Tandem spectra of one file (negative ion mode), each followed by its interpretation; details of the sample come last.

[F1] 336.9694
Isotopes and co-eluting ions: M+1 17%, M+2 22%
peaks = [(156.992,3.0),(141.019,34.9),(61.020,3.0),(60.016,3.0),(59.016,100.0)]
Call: Likely salt cluster ion: C8H12O8NaK2-. Estimated probability 0.82. Eluted at 4.1 min.

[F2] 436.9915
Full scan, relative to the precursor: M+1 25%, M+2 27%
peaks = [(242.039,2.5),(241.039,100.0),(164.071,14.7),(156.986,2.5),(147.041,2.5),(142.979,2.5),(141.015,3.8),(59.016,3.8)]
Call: Ranked ion formulas (unconfirmed): C10H16ClN2O11P2- 0.10. Eluted at 4.1 min.

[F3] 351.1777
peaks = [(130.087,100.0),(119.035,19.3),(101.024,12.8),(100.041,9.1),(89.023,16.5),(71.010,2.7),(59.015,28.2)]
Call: Tentative composition C14H27N2O8-. Estimated probability 0.52. Eluted at 4.2 min.
Peak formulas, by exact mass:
  m/z 130.087 C6H12NO2-
  m/z 119.035 C4H7O4-
  m/z 101.024 C4H5O3-
  m/z 100.041 C4H6NO2-
  m/z 89.023 C3H5O3-
  m/z 59.015 C2H3O2-

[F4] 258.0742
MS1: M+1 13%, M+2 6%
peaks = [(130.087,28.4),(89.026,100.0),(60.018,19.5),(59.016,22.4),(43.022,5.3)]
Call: Ranked ion formulas (unconfirmed): C7H17NO7P- 0.51; C9H12N3O6- 0.12. Eluted at 4.2 min.

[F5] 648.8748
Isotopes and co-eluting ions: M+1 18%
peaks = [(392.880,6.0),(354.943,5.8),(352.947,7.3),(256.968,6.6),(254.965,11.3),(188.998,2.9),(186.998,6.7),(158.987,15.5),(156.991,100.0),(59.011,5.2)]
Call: Likely salt cluster ion: C11H13O18Na6K2-. Estimated probability 0.74. Eluted at 4.0 min.

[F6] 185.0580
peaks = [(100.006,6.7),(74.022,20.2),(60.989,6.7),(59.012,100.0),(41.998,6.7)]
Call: Composition C7H9N2O4-; not identified further. This scan alone may not settle the call. Eluted at 4.1 min.

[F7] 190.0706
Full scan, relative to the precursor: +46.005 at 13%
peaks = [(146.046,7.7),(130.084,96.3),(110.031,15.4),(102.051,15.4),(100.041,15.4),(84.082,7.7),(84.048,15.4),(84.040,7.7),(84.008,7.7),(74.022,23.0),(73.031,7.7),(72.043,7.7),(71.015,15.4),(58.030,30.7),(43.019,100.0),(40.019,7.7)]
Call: Tentatively N-lactoylthreonine, CC(O)C(=O)NC(C(=O)O)C(C)O (C7H13NO5, [M-H]-). Much of the strong signal is not assigned to this ion. Eluted at 4.2 min.

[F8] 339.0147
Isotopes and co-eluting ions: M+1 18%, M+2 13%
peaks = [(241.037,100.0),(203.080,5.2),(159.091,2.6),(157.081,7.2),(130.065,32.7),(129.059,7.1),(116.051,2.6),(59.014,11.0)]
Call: Neutral losses: H3PO4 to 241.037. Fragments with one fitting formula: 59.014 C2H3O2-. Eluted at 4.1 min.

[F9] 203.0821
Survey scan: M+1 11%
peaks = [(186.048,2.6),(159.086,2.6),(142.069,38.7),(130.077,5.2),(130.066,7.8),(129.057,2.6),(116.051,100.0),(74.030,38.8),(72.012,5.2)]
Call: Tentatively Tryptophan, NC(Cc1c[nH]c2ccccc12)C(=O)O or a related isomer (C11H12N2O2, [M-H]-). This scan alone may not settle the call. Estimated probability 0.51. Eluted at 4.2 min.
Chance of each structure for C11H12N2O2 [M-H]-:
  Tryptophan, NC(Cc1c[nH]c2ccccc12)C(=O)O 43%
  none of these 57%
Peak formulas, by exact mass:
  m/z 130.066 C9H8N- (C2H3NO2 lost)
  m/z 116.051 C8H6N- (C3H5NO2 lost)

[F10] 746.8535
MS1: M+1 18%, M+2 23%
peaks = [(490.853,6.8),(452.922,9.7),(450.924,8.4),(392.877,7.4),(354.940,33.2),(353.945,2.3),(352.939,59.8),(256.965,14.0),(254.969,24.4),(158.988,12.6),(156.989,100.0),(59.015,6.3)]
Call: Likely salt cluster ion: C11H16O22PNa6K2-. Estimated probability 0.61. Eluted at 4.0 min.

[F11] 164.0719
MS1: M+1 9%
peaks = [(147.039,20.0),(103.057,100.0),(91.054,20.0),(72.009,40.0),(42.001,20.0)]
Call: Composition C9H10NO2-; not identified further. This scan alone may not settle the call. Much of the strong signal is not assigned to this ion. Eluted at 4.1 min.

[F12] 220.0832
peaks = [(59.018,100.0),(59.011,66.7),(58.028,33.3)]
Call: Likely formula C8H15NO6 ([M-H]-, ion C8H14NO6-). Much of the strong signal is not assigned to this ion. Eluted at 4.2 min.

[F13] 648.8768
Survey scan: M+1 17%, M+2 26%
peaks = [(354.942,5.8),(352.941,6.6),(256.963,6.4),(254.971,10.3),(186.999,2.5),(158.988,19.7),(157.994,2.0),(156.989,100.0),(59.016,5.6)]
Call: Likely salt cluster ion: C11H13O18Na6K2-. Estimated probability 0.74. Eluted at 4.1 min.

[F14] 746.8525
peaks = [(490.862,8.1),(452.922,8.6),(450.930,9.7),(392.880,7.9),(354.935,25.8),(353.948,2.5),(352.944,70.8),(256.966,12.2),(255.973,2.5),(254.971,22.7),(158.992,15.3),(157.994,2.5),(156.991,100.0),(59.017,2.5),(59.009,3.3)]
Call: Likely salt cluster ion: C11H16O22PNa6K2-. Estimated probability 0.61. Eluted at 4.0 min.

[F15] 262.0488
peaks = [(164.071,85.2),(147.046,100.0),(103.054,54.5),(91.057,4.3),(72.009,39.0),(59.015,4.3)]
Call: Neutral losses: H3PO4 to 164.071. Ranked ion formulas (unconfirmed): C9H13NO6P- 0.67; C10H13ClNO5- 0.33. Top candidate: [M-H]- of C9H14NO6P. Under C9H13NO6P-: assigned ions: 164.071 C9H10NO2-, 103.054 C8H7-, 72.009 C2H2NO2-, 59.015 C2H3O2-. Eluted at 4.1 min.

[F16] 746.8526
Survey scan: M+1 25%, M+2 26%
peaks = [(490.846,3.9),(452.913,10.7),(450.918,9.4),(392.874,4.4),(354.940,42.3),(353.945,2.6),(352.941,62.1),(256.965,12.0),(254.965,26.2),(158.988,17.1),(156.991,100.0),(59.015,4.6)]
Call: Likely salt cluster ion: C11H16O22PNa6K2-. Estimated probability 0.61. Eluted at 4.1 min.

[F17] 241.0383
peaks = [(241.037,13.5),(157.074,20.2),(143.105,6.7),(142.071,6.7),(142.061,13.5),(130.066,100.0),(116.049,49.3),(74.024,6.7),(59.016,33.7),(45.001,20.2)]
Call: Fragments with one fitting formula: 142.061 C5H8N3O2-, 130.066 C9H8N-, 74.024 C2H4NO2-. Eluted at 4.2 min.

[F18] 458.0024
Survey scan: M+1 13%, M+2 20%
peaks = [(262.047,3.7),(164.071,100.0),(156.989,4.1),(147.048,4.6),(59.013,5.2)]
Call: Unknown. Eluted at 4.1 min.

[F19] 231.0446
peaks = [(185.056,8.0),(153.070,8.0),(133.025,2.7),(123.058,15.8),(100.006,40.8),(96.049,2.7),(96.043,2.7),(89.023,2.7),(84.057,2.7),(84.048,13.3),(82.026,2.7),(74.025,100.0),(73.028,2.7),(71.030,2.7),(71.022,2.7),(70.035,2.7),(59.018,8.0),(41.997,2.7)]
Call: Fragments with one fitting formula: 74.025 C2H4NO2-. Ranked ion formulas (unconfirmed): C8H11N2O4S- 0.21. Eluted at 4.0 min.

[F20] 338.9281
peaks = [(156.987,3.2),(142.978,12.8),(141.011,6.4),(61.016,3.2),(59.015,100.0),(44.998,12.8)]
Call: Likely salt cluster ion: C5H10O10PK2-. This scan alone may not settle the call. Estimated probability 0.82. Eluted at 4.1 min.

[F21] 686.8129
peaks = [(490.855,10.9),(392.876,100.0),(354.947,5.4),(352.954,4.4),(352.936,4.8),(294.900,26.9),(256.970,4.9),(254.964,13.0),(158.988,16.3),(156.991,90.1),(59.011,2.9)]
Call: Reads as inorganic or metal-containing ion. Estimated probability 0.80. Eluted at 4.1 min.

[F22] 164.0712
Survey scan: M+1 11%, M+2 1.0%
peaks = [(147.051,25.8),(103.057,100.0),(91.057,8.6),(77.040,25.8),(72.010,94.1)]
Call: Composition C9H10NO2-; not identified further. This scan alone may not settle the call. Much of the strong signal is not assigned to this ion. Eluted at 4.1 min.

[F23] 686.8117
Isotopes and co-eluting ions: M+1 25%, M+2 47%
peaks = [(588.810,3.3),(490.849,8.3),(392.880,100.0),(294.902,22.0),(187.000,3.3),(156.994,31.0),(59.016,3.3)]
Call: Reads as inorganic or metal-containing ion. This scan alone may not settle the call. Estimated probability 0.78. Eluted at 4.0 min.

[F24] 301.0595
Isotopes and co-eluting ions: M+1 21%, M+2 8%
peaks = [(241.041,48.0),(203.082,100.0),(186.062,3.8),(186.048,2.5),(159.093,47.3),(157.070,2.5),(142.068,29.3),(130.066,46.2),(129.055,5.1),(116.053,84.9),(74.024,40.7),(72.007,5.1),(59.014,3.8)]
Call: Neutral losses: H3PO4 to 203.082. Fragments with one fitting formula: 130.066 C9H8N-, 74.024 C2H4NO2-. Eluted at 4.1 min.

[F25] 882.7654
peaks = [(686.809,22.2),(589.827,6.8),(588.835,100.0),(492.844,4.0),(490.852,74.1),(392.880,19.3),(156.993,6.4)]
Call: Likely salt cluster ion: C12H12O24ClNa10K2-. Estimated probability 0.53. Eluted at 4.1 min.

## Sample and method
Sample origin: Homo sapiens
MS platform: ABI Sciex 6600 TripleTOF
Study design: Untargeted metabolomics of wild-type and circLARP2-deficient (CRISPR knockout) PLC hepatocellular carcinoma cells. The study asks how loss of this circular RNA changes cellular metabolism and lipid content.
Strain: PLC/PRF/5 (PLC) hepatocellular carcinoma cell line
Material: Cultured cells
Genotype: circLARP2 knockout
Sample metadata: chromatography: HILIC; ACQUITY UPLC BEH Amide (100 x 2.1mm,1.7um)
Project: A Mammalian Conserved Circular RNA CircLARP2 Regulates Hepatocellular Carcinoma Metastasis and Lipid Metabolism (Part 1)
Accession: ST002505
